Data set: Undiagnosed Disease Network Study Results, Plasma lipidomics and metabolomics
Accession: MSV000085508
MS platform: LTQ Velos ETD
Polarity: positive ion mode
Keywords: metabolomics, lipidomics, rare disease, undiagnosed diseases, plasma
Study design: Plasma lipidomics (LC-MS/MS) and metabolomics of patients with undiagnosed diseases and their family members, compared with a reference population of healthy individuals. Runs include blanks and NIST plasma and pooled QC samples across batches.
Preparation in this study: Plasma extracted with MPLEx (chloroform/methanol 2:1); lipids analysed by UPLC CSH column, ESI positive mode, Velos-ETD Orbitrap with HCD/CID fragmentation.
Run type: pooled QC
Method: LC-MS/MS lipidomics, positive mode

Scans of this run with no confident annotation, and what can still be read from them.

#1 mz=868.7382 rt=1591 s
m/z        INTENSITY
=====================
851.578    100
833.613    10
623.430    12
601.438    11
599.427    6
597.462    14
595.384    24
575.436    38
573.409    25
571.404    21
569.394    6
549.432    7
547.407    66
Ion formula probably C55H98NO6+. Some main peaks are unassigned, so the spectrum may be mixed.

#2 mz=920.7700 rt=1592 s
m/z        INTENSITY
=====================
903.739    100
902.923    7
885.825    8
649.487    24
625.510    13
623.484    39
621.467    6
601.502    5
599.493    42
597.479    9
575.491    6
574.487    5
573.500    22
The ion is C59H102NO6+.

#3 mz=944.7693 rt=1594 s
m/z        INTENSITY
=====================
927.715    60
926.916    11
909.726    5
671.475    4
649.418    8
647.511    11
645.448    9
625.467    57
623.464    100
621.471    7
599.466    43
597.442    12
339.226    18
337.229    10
Ion formula probably C61H102NO6+. This scan alone may not settle the call.

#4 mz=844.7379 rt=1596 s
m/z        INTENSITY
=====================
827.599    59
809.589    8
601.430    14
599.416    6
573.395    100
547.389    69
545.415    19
Ion formula probably C53H98NO6+. Some main peaks are unassigned, so the spectrum may be mixed.

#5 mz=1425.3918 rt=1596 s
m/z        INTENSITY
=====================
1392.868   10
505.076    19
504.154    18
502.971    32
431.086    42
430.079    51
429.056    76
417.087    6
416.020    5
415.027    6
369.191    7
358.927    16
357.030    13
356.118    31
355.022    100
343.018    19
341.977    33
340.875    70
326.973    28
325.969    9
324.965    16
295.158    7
Likely siloxane background ion. This scan alone may not settle the call.

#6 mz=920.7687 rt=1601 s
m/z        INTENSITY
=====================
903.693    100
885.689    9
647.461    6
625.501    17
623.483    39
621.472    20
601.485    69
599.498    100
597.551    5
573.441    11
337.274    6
Ion formula probably C59H102NO6+.

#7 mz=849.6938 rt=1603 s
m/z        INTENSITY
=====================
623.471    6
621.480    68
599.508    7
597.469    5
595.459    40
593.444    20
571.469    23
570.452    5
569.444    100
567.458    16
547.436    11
The ion is C53H94NaO6+. This ion alone may not settle the call.

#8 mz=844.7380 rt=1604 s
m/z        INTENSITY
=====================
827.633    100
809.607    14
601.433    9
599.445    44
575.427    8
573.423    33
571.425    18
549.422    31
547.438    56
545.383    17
Ion formula probably C53H98NO6+. Some main peaks are unassigned, so the spectrum may be mixed.

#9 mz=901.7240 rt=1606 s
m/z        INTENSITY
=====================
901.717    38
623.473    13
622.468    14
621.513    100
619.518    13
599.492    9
The ion is C57H98NaO6+. This scan alone may not settle the call.

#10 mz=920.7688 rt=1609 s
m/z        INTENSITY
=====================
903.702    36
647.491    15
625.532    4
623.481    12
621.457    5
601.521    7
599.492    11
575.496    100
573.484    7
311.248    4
Ion formula probably C59H102NO6+.

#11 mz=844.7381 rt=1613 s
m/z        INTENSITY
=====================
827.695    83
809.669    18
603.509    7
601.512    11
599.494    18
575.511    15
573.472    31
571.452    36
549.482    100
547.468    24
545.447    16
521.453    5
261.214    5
The ion is C53H98NO6+. This scan alone may not settle the call.

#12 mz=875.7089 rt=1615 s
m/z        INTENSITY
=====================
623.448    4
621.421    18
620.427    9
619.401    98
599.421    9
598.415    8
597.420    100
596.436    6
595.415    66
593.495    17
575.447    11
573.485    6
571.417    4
The ion is C55H96NaO6+. This scan alone may not settle the call.

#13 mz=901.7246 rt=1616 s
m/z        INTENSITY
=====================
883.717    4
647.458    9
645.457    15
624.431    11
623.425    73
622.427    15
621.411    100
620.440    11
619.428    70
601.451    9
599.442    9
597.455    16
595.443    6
The ion is C57H98NaO6+. This scan alone may not settle the call.

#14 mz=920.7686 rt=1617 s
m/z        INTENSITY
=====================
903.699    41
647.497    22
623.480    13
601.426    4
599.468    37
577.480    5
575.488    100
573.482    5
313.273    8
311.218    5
Fragments: 599.468 C38H63O5+, 313.273 C19H37O3+. Ion formula probably C59H102NO6+.

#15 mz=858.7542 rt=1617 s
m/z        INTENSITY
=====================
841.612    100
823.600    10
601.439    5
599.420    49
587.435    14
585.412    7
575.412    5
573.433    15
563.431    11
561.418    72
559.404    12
The ion is C54H100NO6+. This scan alone may not settle the call. Some main peaks are unassigned, so the spectrum may be mixed.
